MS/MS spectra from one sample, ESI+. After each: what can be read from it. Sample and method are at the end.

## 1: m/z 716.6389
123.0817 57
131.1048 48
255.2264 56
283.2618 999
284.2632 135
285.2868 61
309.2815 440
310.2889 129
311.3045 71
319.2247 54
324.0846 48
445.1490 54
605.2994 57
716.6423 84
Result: Ion formula probably C42H86NO7+. Retention 696 s.
Assigned peaks: 283.2618 = C18H35O2+; 319.2247 = C20H31O3+; 716.6423 = C42H86NO7+ (precursor)

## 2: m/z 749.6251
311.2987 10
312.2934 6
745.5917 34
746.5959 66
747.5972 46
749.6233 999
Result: Ion formula probably C44H86NaO7+. Another ion of the same compound would help confirm this. Retention 703 s.

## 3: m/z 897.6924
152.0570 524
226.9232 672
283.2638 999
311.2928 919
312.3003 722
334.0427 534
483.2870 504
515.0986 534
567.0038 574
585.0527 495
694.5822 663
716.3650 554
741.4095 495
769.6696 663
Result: Ion formula probably C50H98NaO11+. Another ion of the same compound would help confirm this. Retention 724 s.

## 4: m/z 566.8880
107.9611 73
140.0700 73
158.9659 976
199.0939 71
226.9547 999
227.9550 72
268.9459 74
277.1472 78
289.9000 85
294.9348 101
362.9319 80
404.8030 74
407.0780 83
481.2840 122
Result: Reads as salt cluster ion (C8O8F12Na5+). Retention 735 s.

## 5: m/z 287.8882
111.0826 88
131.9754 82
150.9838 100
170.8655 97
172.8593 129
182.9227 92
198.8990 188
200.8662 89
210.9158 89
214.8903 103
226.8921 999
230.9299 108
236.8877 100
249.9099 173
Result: Reads as inorganic or metal-containing ion. A better scan would help confirm this. Retention 766 s.

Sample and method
Source: Actinomycetes
Project: T ISH SEVEN STRAIN MODELLING
